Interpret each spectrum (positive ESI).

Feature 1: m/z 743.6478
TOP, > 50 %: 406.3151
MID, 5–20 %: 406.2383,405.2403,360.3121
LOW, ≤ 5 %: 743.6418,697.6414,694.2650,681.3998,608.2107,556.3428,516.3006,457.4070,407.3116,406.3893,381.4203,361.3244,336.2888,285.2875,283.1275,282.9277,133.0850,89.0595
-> Candidate ion formulas, none certain: C43H87N2O7+ 0.25. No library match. Observed at 17.0 min.

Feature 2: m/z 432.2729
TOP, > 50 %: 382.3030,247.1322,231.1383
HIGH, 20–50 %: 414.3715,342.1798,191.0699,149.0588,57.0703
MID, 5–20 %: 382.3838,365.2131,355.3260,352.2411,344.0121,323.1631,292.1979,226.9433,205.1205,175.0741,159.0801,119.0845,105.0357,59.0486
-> Ion formula probably C25H38NO5+. Confidence 0.59. Observed at 17.0 min.
Peak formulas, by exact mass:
57.0703 = C4H9+
59.0486 = C3H7O+
119.0845 = C9H11+
149.0588 = C9H9O2+
159.0801 = C11H11O+
175.0741 = C11H11O2+
191.0699 = C11H11O3+
205.1205 = C13H17O2+
231.1383 = C15H19O2+
247.1322 = C15H19O3+

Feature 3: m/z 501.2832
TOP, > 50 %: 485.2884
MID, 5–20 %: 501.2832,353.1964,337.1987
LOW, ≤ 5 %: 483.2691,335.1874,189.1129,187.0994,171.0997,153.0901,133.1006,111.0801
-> Candidate ion formulas, none certain: C29H41O7+ 0.89. Assuming C29H41O7+: fragment formulas: 353.1964 C19H29O6+, 337.1987 C19H29O5+, 133.1006 C10H13+. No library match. Observed at 17.1 min.

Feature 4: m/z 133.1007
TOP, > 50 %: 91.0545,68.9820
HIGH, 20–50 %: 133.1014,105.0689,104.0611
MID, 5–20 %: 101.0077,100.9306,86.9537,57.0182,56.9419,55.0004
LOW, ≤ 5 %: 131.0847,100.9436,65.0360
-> Ion formula probably C10H13+. May be an in-source fragment. Confidence 0.90. Observed at 17.1 min.
Peak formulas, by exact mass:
91.0545 = C7H7+
105.0689 = C8H9+
133.1014 = C10H13+ (precursor)

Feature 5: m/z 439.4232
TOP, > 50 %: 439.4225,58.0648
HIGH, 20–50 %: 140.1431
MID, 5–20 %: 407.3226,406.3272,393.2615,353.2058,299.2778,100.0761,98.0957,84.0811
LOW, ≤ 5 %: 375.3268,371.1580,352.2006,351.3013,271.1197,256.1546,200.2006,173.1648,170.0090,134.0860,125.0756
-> Candidate ion formulas, none certain: C27H55N2O2+ 0.17. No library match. Observed at 16.9 min.

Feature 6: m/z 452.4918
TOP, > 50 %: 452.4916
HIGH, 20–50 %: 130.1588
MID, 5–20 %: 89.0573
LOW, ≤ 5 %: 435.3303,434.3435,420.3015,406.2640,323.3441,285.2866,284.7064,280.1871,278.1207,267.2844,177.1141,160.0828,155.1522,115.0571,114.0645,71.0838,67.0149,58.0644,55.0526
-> Formula: undetermined. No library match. Observed at 17.1 min.

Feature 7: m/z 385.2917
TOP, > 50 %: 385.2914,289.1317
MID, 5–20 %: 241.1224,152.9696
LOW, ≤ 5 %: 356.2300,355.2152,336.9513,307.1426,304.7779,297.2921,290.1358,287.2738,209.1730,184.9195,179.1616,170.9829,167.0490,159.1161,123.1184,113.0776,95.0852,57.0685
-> Composition C20H42NaO5+; not identified further. Another ion of the same compound would help confirm this. Much of the strong signal is not assigned to this ion. Observed at 17.2 min.

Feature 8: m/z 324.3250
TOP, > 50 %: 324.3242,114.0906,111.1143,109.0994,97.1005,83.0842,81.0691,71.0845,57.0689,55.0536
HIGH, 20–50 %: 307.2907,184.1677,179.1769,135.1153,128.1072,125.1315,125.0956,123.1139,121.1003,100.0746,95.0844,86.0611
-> Likely the lipid FA 21:1 amide (C21H41NO, [M+H]+). Confidence 0.73. Observed at 17.3 min.
Peak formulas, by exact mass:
55.0536 = C4H7+
57.0689 = C4H9+
71.0845 = C5H11+
81.0691 = C6H9+
83.0842 = C6H11+
86.0611 = C4H8NO+
95.0844 = C7H11+
97.1005 = C7H13+
100.0746 = C5H10NO+
109.0994 = C8H13+
114.0906 = C6H12NO+
121.1003 = C9H13+
125.0956 = C8H13O+
125.1315 = C9H17+
128.1072 = C7H14NO+
135.1153 = C10H15+
179.1769 = C13H23+
184.1677 = C11H22NO+
324.3242 = C21H42NO+ (precursor)

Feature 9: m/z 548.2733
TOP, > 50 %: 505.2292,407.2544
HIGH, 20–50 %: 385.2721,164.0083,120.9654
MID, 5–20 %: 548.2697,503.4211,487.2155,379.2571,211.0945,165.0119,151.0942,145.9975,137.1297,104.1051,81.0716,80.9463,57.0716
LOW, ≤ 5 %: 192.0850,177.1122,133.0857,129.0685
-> Tentatively the lipid LPE 22:6 (C27H44NO7P, [M+Na]+). Confidence 0.64. Observed at 17.0 min.
Peak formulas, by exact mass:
104.1051 = C5H14NO+
129.0685 = C10H9+
145.9975 = C2H6NNaO3P+
164.0083 = C2H8NNaO4P+
487.2155 = C25H37NaO6P+
505.2292 = C25H39NaO7P+
548.2697 = C27H44NNaO7P+ (precursor)

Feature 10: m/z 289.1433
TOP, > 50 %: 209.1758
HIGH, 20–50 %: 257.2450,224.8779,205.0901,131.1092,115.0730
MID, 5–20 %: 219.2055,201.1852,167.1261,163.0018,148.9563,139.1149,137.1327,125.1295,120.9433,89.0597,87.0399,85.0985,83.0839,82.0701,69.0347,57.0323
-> Precursor loses HPO3 to 209.1758. Formula: undetermined. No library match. Observed at 17.3 min.

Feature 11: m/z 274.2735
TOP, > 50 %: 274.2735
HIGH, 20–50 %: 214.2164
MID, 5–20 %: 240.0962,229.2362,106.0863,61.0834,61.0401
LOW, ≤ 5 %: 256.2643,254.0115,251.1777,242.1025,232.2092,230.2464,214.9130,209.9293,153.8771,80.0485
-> Ion C16H36NO2+, likely [M+H]+ of C16H35NO2; structure open. Observed at 16.8 min.

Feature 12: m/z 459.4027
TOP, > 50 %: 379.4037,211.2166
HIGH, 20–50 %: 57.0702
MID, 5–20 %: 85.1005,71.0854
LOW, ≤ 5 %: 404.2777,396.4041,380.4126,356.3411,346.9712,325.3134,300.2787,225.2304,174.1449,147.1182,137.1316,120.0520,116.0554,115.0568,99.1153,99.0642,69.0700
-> Formula: undetermined. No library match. Observed at 17.0 min.

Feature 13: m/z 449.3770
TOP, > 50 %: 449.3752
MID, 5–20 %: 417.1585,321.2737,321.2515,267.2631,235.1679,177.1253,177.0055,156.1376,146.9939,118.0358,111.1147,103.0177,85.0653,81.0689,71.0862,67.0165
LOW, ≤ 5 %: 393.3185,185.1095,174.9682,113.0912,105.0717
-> Formula: undetermined. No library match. Observed at 16.9 min.

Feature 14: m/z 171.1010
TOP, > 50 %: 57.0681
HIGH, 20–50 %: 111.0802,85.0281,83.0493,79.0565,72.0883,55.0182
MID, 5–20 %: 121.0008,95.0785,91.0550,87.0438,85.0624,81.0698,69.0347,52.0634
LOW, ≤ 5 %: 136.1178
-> Ion C9H15O3+, likely [M+H]+ of C9H14O3; structure open. Confidence 0.79. Observed at 17.1 min.
Peak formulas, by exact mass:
55.0182 = C3H3O+
69.0347 = C4H5O+
81.0698 = C6H9+
83.0493 = C5H7O+
85.0281 = C4H5O2+
87.0438 = C4H7O2+
91.0550 = C7H7+
111.0802 = C7H11O+

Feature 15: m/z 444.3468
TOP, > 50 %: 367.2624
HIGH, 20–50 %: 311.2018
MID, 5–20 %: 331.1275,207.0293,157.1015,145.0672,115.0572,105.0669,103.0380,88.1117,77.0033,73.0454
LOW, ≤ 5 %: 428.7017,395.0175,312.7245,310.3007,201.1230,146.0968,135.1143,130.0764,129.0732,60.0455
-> Ion formula probably C28H46NO3+. Confidence 0.57. Observed at 17.2 min.
Peak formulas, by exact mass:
88.1117 = C5H14N+
103.0380 = C4H7O3+
157.1015 = C12H13+
367.2624 = C25H35O2+

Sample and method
Organism: Mus musculus
Mass spectrometer: 6545 Q-TOF LC/MS
Study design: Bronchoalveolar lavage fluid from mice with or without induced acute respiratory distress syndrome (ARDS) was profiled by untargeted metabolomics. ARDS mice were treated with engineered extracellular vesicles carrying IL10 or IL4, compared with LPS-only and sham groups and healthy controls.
Health: ARDS model
Latitude and longitude as deposited: 40.00 N, 83.02 W
Material: bronchoalveolar lavage fluid
Treatment: LPS ARDS plus IL10 engineered EVs
Extract: chloroform-methanol-water (1:3:1)
Title: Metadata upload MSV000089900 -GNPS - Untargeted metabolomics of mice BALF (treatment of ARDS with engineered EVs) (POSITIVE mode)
